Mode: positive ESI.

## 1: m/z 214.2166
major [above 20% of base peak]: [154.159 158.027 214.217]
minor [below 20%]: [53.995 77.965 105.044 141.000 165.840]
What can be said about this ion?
Tentative composition C13H28NO+. It comes off at 1694 s. Energy setting: 21.

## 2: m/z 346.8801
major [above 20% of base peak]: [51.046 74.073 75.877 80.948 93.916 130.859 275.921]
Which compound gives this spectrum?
Likely inorganic or metal-containing ion. It comes off at 1694 s. Energy setting: 21.

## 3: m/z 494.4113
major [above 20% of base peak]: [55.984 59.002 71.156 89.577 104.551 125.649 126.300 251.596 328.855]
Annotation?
Tentative composition C30H54NO4+. What was isolated is the M+2 isotope of that ion. It comes off at 1696 s. Energy setting: 21.

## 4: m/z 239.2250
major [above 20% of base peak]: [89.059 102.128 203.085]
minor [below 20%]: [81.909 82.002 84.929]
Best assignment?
No formula scored well. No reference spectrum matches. The spectrum may be mixed. It comes off at 1703 s. Energy setting: 21.

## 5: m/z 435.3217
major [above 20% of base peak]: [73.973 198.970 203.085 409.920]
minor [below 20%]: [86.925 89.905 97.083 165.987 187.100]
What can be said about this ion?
Candidate ion formulas, none certain: C25H43N2O4+ (score 0.15, explains 22%). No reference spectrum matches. It comes off at 1708 s. Energy setting: 21.

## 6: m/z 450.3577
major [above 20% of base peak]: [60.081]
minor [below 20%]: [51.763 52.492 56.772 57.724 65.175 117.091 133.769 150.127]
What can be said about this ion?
Tentative composition C27H48NO4+. It comes off at 1708 s. Energy setting: 21.
Peak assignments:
150.127: C10H16N+
117.091: C6H13O2+
60.081: C3H10N+

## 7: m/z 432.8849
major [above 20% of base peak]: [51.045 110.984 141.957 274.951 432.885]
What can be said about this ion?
Likely inorganic or metal-containing ion. It comes off at 1709 s. Energy setting: 21.

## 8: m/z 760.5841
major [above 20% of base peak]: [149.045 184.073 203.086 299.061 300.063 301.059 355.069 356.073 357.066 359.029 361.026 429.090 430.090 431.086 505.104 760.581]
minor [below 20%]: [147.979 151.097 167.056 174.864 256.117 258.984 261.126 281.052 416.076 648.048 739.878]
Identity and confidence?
No formula scored well. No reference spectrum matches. The spectrum may be mixed. It comes off at 1717 s. Energy setting: 21.

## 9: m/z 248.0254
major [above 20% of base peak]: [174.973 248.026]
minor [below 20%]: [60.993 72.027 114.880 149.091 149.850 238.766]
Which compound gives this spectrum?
Likely inorganic or metal-containing ion. It comes off at 1721 s. Energy setting: 21.

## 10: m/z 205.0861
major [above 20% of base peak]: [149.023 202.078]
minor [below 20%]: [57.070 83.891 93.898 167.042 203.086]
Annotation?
Tentative composition C12H13O3+. It comes off at 1725 s. Energy setting: 21.

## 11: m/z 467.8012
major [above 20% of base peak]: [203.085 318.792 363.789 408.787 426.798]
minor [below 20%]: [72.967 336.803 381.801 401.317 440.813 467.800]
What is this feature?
Likely inorganic or metal-containing ion. The spectrum may be mixed. It comes off at 1731 s. Energy setting: 21.

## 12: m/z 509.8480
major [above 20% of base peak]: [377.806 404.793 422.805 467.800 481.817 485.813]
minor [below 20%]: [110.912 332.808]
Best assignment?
Likely inorganic or metal-containing ion. It comes off at 1731 s. Energy setting: 21.

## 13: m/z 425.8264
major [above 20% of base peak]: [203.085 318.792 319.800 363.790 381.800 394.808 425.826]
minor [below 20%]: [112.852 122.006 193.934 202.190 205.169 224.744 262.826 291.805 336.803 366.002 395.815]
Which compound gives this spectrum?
Likely inorganic or metal-containing ion. It comes off at 1731 s. Energy setting: 21.

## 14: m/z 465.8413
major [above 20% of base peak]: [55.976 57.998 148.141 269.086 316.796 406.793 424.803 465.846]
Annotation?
Likely inorganic or metal-containing ion. It comes off at 1732 s. Energy setting: 21.

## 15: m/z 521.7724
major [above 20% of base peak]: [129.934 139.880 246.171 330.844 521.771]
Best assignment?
Likely inorganic or metal-containing ion. It comes off at 1732 s. Energy setting: 21.

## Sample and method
Organism: Homo sapiens; human cytomegalovirus
MS platform: Thermo Orbitrap Exploris 240
Preparation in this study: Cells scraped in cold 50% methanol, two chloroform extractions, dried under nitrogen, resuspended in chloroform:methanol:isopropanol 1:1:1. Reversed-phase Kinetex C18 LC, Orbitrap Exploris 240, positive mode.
Sample: strain: primary human foreskin fibroblasts (HFF); time: 72 hours post infection; dose: 100 ug/mL; material: cultured primary fibroblast cells; method: positive mode, reversed phase C18; treatment: HCMV infection with phosphonoacetic acid
Dataset: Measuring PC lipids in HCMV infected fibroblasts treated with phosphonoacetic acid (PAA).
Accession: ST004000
